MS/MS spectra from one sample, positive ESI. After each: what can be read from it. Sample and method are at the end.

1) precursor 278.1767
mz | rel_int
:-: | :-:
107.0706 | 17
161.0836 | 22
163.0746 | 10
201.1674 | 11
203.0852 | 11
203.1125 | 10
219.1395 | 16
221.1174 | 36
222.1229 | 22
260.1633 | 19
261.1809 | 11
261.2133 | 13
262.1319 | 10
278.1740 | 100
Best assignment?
Candidate ion formulas, none certain: C16H24NO3+ 0.58. If right, neutral C16H23NO3, [M+H]+. Assuming C16H24NO3+: fragments: 260.1633 C16H22NO2+, 221.1174 C13H17O3+, 219.1395 C14H19O2+, 163.0746 C10H11O2+, 107.0706 C4H11O3+. RT 95 s.

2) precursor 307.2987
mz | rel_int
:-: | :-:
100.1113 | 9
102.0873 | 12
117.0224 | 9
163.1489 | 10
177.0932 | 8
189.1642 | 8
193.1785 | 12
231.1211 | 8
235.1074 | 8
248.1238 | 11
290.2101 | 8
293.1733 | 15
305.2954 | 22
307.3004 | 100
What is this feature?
Low-mass fragments fit 163.1489 C12H19+, 100.1113 C6H14N+. RT 95 s.

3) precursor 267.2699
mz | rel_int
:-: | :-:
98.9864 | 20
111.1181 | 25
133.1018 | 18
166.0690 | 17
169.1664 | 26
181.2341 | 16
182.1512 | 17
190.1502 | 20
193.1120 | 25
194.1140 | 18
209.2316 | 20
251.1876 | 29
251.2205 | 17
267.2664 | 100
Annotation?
Low-mass fragments fit 111.1181 C8H15+. RT 96 s.

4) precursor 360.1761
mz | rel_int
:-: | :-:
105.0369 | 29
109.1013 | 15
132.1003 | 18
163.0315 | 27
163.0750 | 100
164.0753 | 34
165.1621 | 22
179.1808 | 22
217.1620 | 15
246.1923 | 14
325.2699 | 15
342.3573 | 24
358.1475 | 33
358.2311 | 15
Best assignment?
Ion formula C20H26NO5+; adduct and structure open. A better scan would help confirm this. Some main peaks are unassigned, so the spectrum may be mixed. RT 96 s.

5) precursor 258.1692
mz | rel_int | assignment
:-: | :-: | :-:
99.0443 | 16 | C5H7O2+
165.0942 | 11 | 
181.1208 | 41 | C11H17O2+
182.1226 | 13 | 
183.0739 | 11 | 
185.0815 | 12 | C9H13O4+
197.1362 | 10 | 
223.1318 | 12 | C13H19O3+
228.0985 | 15 | 
241.0784 | 13 | 
241.1103 | 16 | 
241.1435 | 100 | C13H21O4+
241.2021 | 9 | 
242.1451 | 15 | 
What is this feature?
Best ion formula, uncertain: C13H24NO4+. Confidence 0.63. RT 97 s.

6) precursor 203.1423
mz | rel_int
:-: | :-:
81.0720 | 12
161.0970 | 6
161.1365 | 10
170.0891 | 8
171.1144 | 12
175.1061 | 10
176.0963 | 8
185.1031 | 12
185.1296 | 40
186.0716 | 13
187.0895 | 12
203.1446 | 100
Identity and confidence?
Best ion formula, uncertain: C14H19O+. The call may need more than this one scan. RT 97 s.

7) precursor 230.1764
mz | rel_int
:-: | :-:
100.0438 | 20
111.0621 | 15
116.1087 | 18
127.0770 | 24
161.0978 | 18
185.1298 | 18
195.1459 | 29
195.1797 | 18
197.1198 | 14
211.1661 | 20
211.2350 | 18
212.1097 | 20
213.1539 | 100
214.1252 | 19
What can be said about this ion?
Best ion formula, uncertain: C12H24NO3+. A better scan would help confirm this. RT 98 s.

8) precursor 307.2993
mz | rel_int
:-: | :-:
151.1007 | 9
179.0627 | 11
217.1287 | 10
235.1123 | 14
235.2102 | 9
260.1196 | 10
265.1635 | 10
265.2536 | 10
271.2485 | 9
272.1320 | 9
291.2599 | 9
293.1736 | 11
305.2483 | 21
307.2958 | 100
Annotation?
Precursor loses C3H6 to 265.2536. RT 99 s.

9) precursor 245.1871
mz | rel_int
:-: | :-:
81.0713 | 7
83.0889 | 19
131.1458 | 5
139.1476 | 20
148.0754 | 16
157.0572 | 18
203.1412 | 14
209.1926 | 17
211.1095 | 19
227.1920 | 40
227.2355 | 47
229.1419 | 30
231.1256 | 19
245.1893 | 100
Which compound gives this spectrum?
Precursor loses C3H6 to 203.1412. Low-mass fragments fit 139.1476 C10H19+, 81.0713 C6H9+. RT 100 s.

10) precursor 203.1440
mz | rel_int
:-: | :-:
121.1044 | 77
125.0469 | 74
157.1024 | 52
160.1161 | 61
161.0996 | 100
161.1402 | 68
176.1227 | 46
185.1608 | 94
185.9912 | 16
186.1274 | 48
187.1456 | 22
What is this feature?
Precursor loses C2H6O to 157.1024. RT 101 s.

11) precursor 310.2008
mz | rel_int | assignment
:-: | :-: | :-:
127.1121 | 11 | C8H15O+
180.0555 | 10 | 
205.1565 | 13 | C14H21O+
209.1197 | 17 | 
215.0982 | 10 | 
237.1146 | 28 | C13H17O4+
238.1182 | 12 | 
265.1716 | 71 | 
275.1596 | 12 | 
293.1747 | 100 | C17H25O4+
294.1847 | 27 | 
295.1972 | 12 | 
308.3007 | 22 | 
310.2002 | 26 | precursor
Annotation?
Best ion formula, uncertain: C17H28NO4+. Confidence 0.52. RT 102 s.

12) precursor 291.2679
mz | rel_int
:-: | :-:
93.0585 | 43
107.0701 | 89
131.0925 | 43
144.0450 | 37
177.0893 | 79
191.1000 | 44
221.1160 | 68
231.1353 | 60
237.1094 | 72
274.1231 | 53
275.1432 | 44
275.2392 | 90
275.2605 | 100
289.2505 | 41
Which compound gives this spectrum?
Unknown. RT 105 s.

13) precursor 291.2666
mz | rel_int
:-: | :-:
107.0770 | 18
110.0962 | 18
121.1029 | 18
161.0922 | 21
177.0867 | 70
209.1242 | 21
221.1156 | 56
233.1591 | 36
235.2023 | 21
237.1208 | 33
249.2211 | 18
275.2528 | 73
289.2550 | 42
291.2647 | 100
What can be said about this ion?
Precursor loses C3H6 to 249.2211. RT 106 s.

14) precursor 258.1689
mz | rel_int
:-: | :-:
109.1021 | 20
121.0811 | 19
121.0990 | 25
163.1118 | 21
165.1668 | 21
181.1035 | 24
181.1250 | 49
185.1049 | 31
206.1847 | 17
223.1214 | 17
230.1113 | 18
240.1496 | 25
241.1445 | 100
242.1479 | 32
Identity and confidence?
Best ion formula, uncertain: C13H24NO4+. Some main peaks are unassigned, so the spectrum may be mixed. RT 106 s.

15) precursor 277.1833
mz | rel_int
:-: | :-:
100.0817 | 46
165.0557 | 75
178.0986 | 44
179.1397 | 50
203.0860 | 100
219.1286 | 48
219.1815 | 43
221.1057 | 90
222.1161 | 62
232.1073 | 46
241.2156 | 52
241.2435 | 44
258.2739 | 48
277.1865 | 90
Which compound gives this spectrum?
Not annotated. RT 108 s.

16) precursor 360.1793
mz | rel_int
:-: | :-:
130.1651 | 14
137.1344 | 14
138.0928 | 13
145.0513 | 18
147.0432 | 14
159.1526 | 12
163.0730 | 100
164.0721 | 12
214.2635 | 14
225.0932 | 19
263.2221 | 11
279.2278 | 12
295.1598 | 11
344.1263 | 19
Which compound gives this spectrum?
Ion formula C20H26NO5+; adduct and structure open. A better scan would help confirm this. Some main peaks are unassigned, so the spectrum may be mixed. RT 110 s.

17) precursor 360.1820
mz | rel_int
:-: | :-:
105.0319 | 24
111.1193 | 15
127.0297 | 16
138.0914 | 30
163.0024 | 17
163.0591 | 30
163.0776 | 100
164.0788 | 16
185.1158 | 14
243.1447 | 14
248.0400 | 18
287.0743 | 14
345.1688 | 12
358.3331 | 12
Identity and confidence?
Ion formula C20H26NO5+; adduct and structure open. A better scan would help confirm this. Some main peaks are unassigned, so the spectrum may be mixed. RT 111 s.

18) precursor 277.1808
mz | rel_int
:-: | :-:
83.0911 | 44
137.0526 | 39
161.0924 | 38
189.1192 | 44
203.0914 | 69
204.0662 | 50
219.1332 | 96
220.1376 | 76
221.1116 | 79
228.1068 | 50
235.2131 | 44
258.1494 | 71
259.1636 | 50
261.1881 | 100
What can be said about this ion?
Best ion formula, uncertain: C17H25O3+. The call may need more than this one scan. Some main peaks are unassigned, so the spectrum may be mixed. RT 112 s.

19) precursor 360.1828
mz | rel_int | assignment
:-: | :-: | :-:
106.0348 | 15 | 
118.0939 | 11 | 
121.1018 | 15 | C9H13+
163.0457 | 16 | 
163.0752 | 100 | C10H11O2+
164.0715 | 25 | C9H10NO2+
173.0648 | 15 | 
227.1306 | 26 | 
248.9974 | 12 | 
282.2971 | 11 | 
283.1015 | 11 | 
314.2703 | 11 | 
358.2279 | 16 | 
358.4129 | 13 | 
What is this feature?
C20H26NO5+; most likely C20H25NO5 as [M+H]+. No structure assigned. A better scan would help confirm this. Confidence 0.75. RT 112 s.

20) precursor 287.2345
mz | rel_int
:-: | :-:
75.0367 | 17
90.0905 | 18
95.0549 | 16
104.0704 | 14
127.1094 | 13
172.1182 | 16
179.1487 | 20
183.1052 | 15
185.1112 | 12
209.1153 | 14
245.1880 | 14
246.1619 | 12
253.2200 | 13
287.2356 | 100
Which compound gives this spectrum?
Precursor loses C3H6 to 245.1880. Low-mass fragments fit 104.0704 C4H10NO2+, 90.0905 C4H12NO+. RT 112 s.

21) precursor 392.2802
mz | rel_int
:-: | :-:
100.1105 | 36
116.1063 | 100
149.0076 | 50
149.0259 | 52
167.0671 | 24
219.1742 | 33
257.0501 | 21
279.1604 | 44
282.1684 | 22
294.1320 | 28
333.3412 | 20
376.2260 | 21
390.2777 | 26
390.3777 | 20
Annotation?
Low-mass fragments fit 100.1105 C6H14N+. RT 112 s.

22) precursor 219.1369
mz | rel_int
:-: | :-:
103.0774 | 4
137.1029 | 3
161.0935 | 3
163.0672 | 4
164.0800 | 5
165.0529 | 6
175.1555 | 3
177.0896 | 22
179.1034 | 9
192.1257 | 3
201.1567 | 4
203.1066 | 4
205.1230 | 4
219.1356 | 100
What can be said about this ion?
Best ion formula, uncertain: C12H20NaO2+. Another ion of the same compound would help confirm this. RT 113 s.

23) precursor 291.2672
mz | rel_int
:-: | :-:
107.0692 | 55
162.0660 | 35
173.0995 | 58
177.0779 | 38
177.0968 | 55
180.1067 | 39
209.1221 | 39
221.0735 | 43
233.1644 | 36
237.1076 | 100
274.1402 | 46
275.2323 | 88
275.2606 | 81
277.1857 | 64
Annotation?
No confident match or formula. RT 113 s.

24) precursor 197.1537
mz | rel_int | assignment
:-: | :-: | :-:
95.0518 | 10 | 
95.0840 | 15 | C7H11+
96.0894 | 13 | 
97.0663 | 7 | C6H9O+
121.1044 | 9 | 
123.0782 | 21 | 
123.1170 | 9 | C9H15+
139.1156 | 15 | 
141.0582 | 10 | 
141.0912 | 98 | C8H13O2+
151.1447 | 9 | 
155.1362 | 15 | 
179.0764 | 10 | 
197.1536 | 100 | precursor
What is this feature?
Best ion formula, uncertain: C12H21O2+. Confidence 0.88. RT 115 s.

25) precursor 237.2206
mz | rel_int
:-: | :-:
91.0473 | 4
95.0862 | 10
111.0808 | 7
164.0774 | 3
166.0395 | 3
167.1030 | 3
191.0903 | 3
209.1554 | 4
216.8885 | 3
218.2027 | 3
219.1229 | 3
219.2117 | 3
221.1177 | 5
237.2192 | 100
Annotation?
Best ion formula, uncertain: C16H29O+. RT 115 s.

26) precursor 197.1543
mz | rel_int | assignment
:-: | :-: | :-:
95.0831 | 13 | 
99.0800 | 3 | C6H11O+
111.0849 | 5 | 
123.0813 | 13 | C8H11O+
137.1441 | 5 | 
141.0127 | 5 | 
141.0925 | 50 | C8H13O2+
142.0919 | 7 | 
151.1472 | 4 | C11H19+
155.1427 | 3 | C10H19O+
178.1673 | 7 | 
179.0714 | 3 | 
181.1250 | 5 | 
197.1553 | 100 | precursor
What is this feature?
Best ion formula, uncertain: C12H21O2+. A better scan would help confirm this. Confidence 0.86. RT 116 s.

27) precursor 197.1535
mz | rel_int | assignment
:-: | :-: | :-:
97.0558 | 4 | 
100.0762 | 4 | 
123.0797 | 11 | C8H11O+
124.0863 | 5 | 
129.0247 | 6 | 
132.8820 | 5 | 
139.1113 | 5 | C9H15O+
141.0900 | 53 | C8H13O2+
141.8309 | 4 | 
142.0912 | 6 | 
170.1217 | 4 | 
178.0949 | 5 | 
181.1636 | 4 | 
197.1527 | 100 | precursor
Best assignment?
Best ion formula, uncertain: C12H21O2+. Confidence 0.68. RT 117 s.

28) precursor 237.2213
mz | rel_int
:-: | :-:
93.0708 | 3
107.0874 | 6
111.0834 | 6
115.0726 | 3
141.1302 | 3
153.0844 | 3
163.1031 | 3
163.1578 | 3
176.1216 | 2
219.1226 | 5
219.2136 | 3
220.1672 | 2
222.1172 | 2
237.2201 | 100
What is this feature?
Best ion formula, uncertain: C16H29O+. A better scan would help confirm this. RT 119 s.

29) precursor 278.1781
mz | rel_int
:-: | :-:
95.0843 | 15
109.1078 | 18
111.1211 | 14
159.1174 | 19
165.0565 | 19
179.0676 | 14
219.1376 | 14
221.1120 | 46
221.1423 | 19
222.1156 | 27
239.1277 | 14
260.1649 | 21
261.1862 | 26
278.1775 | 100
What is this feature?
Precursor loses C4H8 to 222.1156. Low-mass fragments fit 159.1174 C12H15+. RT 119 s.

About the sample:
Species: Homo sapiens
Mass spectrometer: maXis
Sample metadata: extract: 80% methanol; material: skin swab; method: reverse phase C18, positive ESI, maXis II; clinical group: deceased; treatment: decomposition of donor body outdoors
Title: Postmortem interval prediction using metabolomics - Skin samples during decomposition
